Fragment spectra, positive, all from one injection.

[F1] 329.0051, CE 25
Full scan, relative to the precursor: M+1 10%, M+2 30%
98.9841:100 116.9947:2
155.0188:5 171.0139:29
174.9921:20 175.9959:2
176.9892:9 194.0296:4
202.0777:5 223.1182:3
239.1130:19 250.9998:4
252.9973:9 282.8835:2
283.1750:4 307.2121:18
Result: Ion formula probably C9H19Cl3O4P+. Likely class: Organic phosphoric acids and derivatives. The selected precursor is its M+2 isotope peak. Estimated probability 0.87. Retention time: 865 s.

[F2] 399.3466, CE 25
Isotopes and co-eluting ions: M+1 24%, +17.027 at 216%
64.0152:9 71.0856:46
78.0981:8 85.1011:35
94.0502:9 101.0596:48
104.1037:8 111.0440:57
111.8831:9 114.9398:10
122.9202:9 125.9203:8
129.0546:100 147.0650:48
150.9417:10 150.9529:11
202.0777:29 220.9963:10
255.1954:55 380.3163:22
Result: Ion C24H47O4+, likely [M+H]+ of C24H46O4; structure open. Likely class: Fatty Acyls. Estimated probability 0.97. Retention time: 1025 s.
Annotated peaks: 71.0856: C5H11+ | 85.1011: C6H13+ | 101.0596: C5H9O2+ | 111.0440: C6H7O2+ | 129.0546: C6H9O3+ | 147.0650: C6H11O4+ | 255.1954: C15H27O3+ (loss of C9H20O)
Structure candidates for C24H46O4 [M+H]+, most likely first: bis(7-methyloctyl) hexanedioate, CC(C)CCCCCCOC(=O)CCCCC(=O)OCCCCCCC(C)C: 0.21 | bis(3,5,5-trimethylhexyl) hexanedioate, CC(CCOC(=O)CCCCC(=O)OCCC(C)CC(C)(C)C)CC(C)(C)C: 0.05 | something else: 0.74

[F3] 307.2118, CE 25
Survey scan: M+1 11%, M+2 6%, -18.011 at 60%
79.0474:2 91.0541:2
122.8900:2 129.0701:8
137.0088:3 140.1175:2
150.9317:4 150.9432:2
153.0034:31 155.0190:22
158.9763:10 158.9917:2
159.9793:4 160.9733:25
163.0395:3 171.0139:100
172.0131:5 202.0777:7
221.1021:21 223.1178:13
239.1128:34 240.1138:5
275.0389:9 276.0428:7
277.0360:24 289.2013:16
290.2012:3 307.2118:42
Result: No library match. Formula: undetermined. Mass differences fit H2O to 289.2013. Retention time: 855 s.

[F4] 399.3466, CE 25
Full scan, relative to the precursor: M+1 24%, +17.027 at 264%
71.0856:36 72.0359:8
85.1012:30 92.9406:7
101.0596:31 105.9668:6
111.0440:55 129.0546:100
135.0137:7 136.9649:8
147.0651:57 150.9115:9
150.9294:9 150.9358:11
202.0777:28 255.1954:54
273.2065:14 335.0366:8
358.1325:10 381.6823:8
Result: Ion C24H47O4+, likely [M+H]+ of C24H46O4; structure open. Likely class: Fatty Acyls. Estimated probability 0.98. Retention time: 919 s.
Annotated peaks: 71.0856: C5H11+ | 85.1012: C6H13+ | 101.0596: C5H9O2+ | 111.0440: C6H7O2+ | 129.0546: C6H9O3+ | 147.0651: C6H11O4+ | 255.1954: C15H27O3+ (loss of C9H20O) | 273.2065: C15H29O4+ (loss of C9H18)
Structure candidates for C24H46O4 [M+H]+, most likely first: bis(7-methyloctyl) hexanedioate, CC(C)CCCCCCOC(=O)CCCCC(=O)OCCCCCCC(C)C: 0.21 | bis(3,5,5-trimethylhexyl) hexanedioate, CC(CCOC(=O)CCCCC(=O)OCCC(C)CC(C)(C)C)CC(C)(C)C: 0.05 | something else: 0.74

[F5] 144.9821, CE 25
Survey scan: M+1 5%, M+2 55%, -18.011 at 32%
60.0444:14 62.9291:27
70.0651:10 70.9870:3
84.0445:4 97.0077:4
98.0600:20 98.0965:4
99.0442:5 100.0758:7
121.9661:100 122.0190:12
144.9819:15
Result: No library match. Formula: undetermined. Retention time: 900 s.

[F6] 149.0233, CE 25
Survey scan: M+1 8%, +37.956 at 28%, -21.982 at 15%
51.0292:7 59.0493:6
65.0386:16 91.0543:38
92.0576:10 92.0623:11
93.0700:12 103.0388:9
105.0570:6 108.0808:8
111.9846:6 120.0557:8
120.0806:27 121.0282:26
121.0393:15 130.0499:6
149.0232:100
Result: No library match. Formula: undetermined. Mass differences fit CO to 121.0282. Retention time: 901 s.

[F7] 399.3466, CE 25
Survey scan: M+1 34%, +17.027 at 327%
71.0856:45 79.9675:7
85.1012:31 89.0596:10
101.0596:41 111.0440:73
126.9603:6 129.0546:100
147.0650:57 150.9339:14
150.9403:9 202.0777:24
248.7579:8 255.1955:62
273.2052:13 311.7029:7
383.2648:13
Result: Ion C24H47O4+, likely [M+H]+ of C24H46O4; structure open. Likely class: Fatty Acyls. Estimated probability 0.99. Retention time: 838 s.
Annotated peaks: 71.0856: C5H11+ | 85.1012: C6H13+ | 101.0596: C5H9O2+ | 111.0440: C6H7O2+ | 129.0546: C6H9O3+ | 147.0650: C6H11O4+ | 255.1955: C15H27O3+ (loss of C9H20O) | 273.2052: C15H29O4+ (loss of C9H18)
Structure candidates for C24H46O4 [M+H]+, most likely first: bis(7-methyloctyl) hexanedioate, CC(C)CCCCCCOC(=O)CCCCC(=O)OCCCCCCC(C)C: 0.21 | bis(3,5,5-trimethylhexyl) hexanedioate, CC(CCOC(=O)CCCCC(=O)OCCC(C)CC(C)(C)C)CC(C)(C)C: 0.05 | something else: 0.74

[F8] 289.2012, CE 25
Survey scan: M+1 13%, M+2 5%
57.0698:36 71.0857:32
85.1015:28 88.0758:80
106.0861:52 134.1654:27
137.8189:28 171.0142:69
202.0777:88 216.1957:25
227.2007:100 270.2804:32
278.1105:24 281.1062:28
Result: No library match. Formula: undetermined. By mass alone: 88.0758 C4H10NO+, 85.1015 C6H13+, 71.0857 C5H11+, 57.0698 C4H9+. Retention time: 947 s.

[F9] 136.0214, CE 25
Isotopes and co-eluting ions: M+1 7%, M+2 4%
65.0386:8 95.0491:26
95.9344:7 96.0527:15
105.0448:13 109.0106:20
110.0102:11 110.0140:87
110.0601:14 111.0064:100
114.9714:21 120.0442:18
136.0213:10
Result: Ion formula probably C7H6NS+. Much of the strong signal is not assigned to this ion. Retention time: 946 s.

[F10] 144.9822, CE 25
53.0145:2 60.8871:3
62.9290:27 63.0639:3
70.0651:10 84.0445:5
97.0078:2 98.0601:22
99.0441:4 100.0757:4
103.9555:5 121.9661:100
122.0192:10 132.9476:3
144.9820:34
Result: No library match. Formula: undetermined. The spectrum may be mixed. Retention time: 1018 s.

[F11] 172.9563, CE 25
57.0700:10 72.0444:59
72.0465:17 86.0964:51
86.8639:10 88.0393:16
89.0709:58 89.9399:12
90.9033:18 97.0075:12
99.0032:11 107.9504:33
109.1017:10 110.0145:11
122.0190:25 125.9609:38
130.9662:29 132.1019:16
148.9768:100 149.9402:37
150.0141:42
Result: Likely inorganic or metal-containing ion. Estimated probability 0.80. The spectrum may be mixed. Retention time: 964 s.

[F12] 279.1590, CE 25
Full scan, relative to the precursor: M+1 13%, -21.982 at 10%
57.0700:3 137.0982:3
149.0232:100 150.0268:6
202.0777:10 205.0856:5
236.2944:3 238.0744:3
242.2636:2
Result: Ion C16H23O4+, likely [M+H]+ of C16H22O4; structure open. Likely class: Benzene and substituted derivatives. Estimated probability 0.97. Retention time: 974 s.
Annotated peaks: 149.0232: C8H5O3+ (loss of C8H18O) | 205.0856: C12H13O3+ (loss of C4H10O)
Structure candidates for C16H22O4 [M+H]+, most likely first: Dibutyl phthalate, CCCCOC(=O)c1ccccc1C(=O)OCCCC: 0.30 | Diisobutyl phthalate, CC(C)COC(=O)c1ccccc1C(=O)OCC(C)C: 0.09 | something else: 0.61

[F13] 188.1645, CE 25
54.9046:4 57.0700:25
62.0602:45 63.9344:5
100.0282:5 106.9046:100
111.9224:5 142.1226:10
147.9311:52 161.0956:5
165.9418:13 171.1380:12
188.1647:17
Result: Ion formula probably C10H22NO2+. Much of the strong signal is not assigned to this ion. The spectrum may be mixed. Retention time: 947 s.

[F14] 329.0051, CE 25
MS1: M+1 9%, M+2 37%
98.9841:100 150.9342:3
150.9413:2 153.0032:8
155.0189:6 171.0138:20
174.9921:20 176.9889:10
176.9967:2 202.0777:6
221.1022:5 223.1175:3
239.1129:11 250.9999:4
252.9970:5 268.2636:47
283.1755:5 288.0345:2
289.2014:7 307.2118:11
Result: Ion formula probably C9H19Cl3O4P+. The selected precursor is its M+2 isotope peak. Retention time: 1000 s.

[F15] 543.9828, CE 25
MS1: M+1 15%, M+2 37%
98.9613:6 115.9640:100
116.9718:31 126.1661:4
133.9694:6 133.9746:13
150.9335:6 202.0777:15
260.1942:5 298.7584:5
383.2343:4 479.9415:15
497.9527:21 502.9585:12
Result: Likely inorganic or metal-containing ion. Estimated probability 0.80. Retention time: 993 s.

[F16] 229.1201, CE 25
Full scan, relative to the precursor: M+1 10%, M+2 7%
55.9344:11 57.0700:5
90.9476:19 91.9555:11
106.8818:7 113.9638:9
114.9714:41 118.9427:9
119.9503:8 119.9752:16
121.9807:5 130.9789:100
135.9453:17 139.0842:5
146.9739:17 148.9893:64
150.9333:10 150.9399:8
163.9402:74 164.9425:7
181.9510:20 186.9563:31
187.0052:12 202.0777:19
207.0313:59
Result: Composition C10H22KO3+; not identified further. Another ion of the same compound would help confirm this. Much of the strong signal is not assigned to this ion. Retention time: 1013 s.

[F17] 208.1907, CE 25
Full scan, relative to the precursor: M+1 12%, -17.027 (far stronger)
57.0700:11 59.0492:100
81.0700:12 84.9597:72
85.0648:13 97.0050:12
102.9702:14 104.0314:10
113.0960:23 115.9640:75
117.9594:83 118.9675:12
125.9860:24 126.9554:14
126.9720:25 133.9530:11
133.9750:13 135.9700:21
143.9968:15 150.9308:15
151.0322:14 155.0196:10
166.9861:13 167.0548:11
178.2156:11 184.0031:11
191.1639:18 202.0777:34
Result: Composition C10H26NO3+; not identified further. Another ion of the same compound would help confirm this. Much of the strong signal is not assigned to this ion. Retention time: 1014 s.

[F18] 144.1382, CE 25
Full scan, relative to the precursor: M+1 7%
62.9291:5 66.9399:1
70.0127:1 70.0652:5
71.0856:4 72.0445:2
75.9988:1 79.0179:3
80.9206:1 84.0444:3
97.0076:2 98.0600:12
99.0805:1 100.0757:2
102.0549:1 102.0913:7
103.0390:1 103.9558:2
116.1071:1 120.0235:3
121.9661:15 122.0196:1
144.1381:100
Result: Ion C8H18NO+, likely [M+H]+ of C8H17NO; structure open. Retention time: 948 s.

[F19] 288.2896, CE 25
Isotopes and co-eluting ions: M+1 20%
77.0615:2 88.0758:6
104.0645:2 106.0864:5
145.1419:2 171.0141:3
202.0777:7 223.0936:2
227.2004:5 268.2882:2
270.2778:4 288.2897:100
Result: Ion formula probably C17H38NO2+. Retention time: 946 s.

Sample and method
Species: Homo sapiens
Instrument: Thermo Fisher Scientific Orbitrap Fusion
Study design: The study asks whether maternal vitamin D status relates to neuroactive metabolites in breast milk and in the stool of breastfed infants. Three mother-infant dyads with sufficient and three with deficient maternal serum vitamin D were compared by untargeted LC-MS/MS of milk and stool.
Extract: methanol
Material: breast milk
Clinical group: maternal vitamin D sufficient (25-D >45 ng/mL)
This injection: chromatography: Reversed phase; Phenomenex Luna C18 (100 mm x 1 mm, 3-micron, 100 angstrom Pore); sample source: Maternal Breast Milk MS Ionization
Study: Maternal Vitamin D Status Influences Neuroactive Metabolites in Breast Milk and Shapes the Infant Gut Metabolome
